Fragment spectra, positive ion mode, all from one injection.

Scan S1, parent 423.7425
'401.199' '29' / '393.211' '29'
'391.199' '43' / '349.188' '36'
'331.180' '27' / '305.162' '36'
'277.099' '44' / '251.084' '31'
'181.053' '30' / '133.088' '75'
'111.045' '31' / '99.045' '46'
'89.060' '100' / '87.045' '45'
By mass alone: 89.060 C4H9O2+, 87.045 C4H7O2+. Eluted at 218 s.

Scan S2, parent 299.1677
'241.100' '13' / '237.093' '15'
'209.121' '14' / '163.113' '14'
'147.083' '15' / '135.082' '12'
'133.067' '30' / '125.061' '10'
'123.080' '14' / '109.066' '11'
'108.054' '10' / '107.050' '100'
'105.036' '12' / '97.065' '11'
Ion formula probably C19H23O3+. A better scan would help confirm this. Eluted at 218 s.

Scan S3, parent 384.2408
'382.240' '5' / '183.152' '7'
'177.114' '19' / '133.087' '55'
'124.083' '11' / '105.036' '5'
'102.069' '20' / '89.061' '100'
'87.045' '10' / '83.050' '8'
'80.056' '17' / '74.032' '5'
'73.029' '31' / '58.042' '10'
By mass alone: 89.061 C4H9O2+, 87.045 C4H7O2+, 73.029 C3H5O2+. Eluted at 219 s.

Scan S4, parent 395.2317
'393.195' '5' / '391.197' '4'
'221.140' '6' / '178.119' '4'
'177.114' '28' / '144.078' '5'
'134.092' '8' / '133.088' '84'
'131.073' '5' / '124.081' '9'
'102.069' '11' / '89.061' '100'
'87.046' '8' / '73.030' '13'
Likely magnesium adduct ion: MgC18H33N3O5+. Eluted at 220 s.

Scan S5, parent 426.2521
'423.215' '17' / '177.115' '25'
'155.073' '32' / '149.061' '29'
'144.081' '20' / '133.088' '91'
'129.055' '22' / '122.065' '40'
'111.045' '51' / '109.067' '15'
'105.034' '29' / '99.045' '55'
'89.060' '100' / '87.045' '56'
By mass alone: 89.060 C4H9O2+, 87.045 C4H7O2+. Eluted at 221 s.

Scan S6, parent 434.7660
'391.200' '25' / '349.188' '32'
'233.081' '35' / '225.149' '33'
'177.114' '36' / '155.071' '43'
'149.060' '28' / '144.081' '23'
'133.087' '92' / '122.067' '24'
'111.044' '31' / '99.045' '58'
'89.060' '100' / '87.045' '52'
By mass alone: 89.060 C4H9O2+, 87.045 C4H7O2+. Eluted at 221 s.

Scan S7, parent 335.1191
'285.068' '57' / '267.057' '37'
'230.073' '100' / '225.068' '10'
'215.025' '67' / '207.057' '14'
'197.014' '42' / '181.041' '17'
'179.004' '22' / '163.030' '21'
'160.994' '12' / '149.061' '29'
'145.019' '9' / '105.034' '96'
Precursor loses C5H8 to 267.057. Formula candidates: C15H19N4O3S+ (95% of fragment height). Eluted at 225 s.

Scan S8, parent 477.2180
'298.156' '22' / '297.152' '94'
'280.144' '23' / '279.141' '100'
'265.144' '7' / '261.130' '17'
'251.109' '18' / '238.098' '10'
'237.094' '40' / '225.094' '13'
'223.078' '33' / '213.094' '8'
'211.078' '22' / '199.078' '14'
Precursor loses C6H12O6 to 297.152. Ion formula probably C25H33O9+. A better scan would help confirm this. Eluted at 226 s.

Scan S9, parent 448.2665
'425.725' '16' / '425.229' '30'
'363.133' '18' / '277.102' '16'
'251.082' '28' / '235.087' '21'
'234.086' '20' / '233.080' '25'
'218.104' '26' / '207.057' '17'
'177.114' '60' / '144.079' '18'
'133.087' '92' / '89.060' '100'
By mass alone: 89.060 C4H9O2+. Eluted at 226 s.

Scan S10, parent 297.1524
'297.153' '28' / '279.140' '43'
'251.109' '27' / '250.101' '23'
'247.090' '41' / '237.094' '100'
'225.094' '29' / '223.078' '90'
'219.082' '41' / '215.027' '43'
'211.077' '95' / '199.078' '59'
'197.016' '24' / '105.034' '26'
Reads as metal adduct ion. Eluted at 227 s.

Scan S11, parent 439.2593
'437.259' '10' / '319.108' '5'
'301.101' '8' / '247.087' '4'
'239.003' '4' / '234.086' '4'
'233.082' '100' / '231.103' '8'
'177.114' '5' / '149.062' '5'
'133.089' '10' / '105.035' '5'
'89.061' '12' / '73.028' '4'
By mass alone: 89.061 C4H9O2+. Formula candidates: C26H35N2O4+ (70% of fragment height). Eluted at 228 s.

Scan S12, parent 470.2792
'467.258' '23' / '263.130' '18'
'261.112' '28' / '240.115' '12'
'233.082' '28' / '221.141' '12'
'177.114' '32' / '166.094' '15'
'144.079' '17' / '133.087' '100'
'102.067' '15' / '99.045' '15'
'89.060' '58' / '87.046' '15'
By mass alone: 89.060 C4H9O2+, 87.046 C4H7O2+. Eluted at 228 s.

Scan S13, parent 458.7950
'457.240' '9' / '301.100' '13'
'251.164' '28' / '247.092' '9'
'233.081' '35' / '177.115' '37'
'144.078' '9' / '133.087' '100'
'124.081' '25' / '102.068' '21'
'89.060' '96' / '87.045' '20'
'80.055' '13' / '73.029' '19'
By mass alone: 89.060 C4H9O2+, 87.045 C4H7O2+, 73.029 C3H5O2+. Eluted at 229 s.

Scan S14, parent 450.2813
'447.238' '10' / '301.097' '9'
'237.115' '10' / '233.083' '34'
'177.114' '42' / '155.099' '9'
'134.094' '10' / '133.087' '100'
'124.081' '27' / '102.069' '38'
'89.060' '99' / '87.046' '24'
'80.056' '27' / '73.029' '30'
By mass alone: 89.060 C4H9O2+, 87.046 C4H7O2+, 73.029 C3H5O2+. Eluted at 229 s.

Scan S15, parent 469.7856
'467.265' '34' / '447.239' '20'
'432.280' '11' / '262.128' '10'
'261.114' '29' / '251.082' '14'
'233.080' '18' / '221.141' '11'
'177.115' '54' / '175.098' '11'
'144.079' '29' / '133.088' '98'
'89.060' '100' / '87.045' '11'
By mass alone: 89.060 C4H9O2+, 87.045 C4H7O2+. Eluted at 229 s.

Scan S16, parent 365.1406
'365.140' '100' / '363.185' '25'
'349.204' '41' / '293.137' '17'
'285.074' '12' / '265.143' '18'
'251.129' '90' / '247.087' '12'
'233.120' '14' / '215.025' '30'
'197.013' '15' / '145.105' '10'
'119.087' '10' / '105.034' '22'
Ion formula probably C20H22NaO5+. This ion alone may not settle the call. Eluted at 230 s.

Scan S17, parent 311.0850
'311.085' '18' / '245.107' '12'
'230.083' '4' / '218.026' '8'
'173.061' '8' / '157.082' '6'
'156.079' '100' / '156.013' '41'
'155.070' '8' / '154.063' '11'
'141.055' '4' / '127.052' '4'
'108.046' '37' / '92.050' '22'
[M+H]+ of C12H14N4O4S; a weak lead is Sulfadimethoxine, COc1cc(NS(=O)(=O)c2ccc(N)cc2)nc(OC)n1 or something close to it. A better scan would help confirm this. Eluted at 232 s.
Chance of each structure for C12H14N4O4S [M+H]+: 24% Sulfadimethoxine, COc1cc(NS(=O)(=O)c2ccc(N)cc2)nc(OC)n1; 7% Sulfadoxine, COc1ncnc(NS(=O)(=O)c2ccc(N)cc2)c1OC; 3% sulphamoprine, COc1cc(OC)nc(NS(=O)(=O)c2ccc(N)cc2)n1; 66% something else

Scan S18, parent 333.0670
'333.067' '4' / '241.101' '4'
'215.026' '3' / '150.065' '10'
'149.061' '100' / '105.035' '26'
[M+Na]+ of C12H14N4O4S; a weak lead is Sulfadimethoxine, COc1cc(NS(=O)(=O)c2ccc(N)cc2)nc(OC)n1 or something close to it. This ion alone may not settle the call. Eluted at 232 s.

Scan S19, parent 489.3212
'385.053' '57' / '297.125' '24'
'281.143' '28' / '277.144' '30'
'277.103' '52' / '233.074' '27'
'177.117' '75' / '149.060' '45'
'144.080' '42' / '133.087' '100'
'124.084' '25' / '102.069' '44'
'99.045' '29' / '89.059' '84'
By mass alone: 89.059 C4H9O2+. Eluted at 233 s.

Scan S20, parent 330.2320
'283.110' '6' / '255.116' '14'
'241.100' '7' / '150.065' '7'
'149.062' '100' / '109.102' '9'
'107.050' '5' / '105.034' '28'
Ion formula probably C17H32NO5+. Eluted at 234 s.

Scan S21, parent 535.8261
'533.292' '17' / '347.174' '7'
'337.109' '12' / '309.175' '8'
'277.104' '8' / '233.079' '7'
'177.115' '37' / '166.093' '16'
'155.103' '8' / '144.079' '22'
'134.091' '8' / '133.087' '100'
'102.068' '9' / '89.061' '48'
By mass alone: 89.061 C4H9O2+. Eluted at 237 s.

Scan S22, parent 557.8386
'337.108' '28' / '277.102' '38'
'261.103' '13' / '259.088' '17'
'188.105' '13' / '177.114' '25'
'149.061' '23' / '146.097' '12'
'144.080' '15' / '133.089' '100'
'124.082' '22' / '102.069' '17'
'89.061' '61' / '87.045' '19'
By mass alone: 89.061 C4H9O2+, 87.045 C4H7O2+. Eluted at 240 s.

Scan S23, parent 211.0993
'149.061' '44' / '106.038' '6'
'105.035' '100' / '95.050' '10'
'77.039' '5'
Ion formula probably C11H15O4+. A better scan would help confirm this. Eluted at 243 s.
Chance of each structure for C11H14O4 [M+H]+: 43% 2-(2-Hydroxyethoxy)ethyl benzoate, O=C(OCCOCCO)c1ccccc1; 57% something else

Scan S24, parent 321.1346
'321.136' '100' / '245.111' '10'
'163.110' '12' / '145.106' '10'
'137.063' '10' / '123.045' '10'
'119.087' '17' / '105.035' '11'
C15H22NaO6+; most likely C15H22O6 as [M+Na]+. No structure assigned. A better scan would help confirm this. Eluted at 244 s.
Chance of each structure for C15H22O6 [M+Na]+: 41% 2-[2-[2-(2-hydroxyethoxy)ethoxy]ethoxy]ethyl benzoate, O=C(OCCOCCOCCOCCO)c1ccccc1; 59% something else

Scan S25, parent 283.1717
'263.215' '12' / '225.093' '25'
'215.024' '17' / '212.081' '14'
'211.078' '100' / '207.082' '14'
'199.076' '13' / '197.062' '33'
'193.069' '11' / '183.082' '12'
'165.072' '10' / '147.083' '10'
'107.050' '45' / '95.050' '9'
Ion formula probably C19H23O2+. Eluted at 247 s.

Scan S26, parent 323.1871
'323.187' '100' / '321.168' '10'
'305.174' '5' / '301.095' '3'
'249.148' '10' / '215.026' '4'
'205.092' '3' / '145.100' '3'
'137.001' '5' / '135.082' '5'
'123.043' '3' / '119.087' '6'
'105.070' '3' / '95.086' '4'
C18H27O5+; most likely C18H26O5 as [M+H]+. No structure assigned. A better scan would help confirm this. Eluted at 248 s.

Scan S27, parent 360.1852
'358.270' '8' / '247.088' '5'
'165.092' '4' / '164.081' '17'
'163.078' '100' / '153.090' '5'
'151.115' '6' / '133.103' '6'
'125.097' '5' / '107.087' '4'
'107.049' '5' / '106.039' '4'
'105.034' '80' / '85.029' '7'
Ion formula probably C20H26NO5+. A better scan would help confirm this. Eluted at 252 s.

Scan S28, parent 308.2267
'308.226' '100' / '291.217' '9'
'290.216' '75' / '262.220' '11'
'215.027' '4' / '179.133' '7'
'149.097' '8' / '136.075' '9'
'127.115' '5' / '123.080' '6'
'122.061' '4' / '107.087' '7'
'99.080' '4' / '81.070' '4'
Precursor loses H2O to 290.216, CH2O2 to 262.220. By mass alone: 107.087 C8H11+. Formula candidates: C15H34NO3S+ (81% of fragment height). Eluted at 255 s.

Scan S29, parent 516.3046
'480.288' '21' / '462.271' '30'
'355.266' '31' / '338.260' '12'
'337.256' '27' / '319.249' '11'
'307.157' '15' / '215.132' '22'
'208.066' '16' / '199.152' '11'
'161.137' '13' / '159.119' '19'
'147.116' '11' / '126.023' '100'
Precursor loses 2 H2O to 480.288, 3 H2O to 462.271. [M+H]+ of C26H45NO7S, probably taurohyocholic acid, CC(CCC(=O)NCCS(=O)(=O)O)C1CCC2C3C(O)C(O)C4CC(O)CCC4(C)C3CCC12C. Likely class: Steroids and steroid derivatives. Eluted at 256 s.
Chance of each structure for C26H45NO7S [M+H]+: 71% taurohyocholic acid, CC(CCC(=O)NCCS(=O)(=O)O)C1CCC2C3C(O)C(O)C4CC(O)CCC4(C)C3CCC12C; 29% something else

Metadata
Sample origin: Homo sapiens
Acquired on: maXis
Preparation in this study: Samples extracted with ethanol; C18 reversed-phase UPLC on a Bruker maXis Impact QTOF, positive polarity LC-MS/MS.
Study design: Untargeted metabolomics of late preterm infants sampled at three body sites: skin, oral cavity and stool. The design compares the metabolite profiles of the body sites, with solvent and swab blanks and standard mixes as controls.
Method: C18 RP-UPLC maXis Impact positive mode
Clinical group: healthy late preterm infant
Material: feces
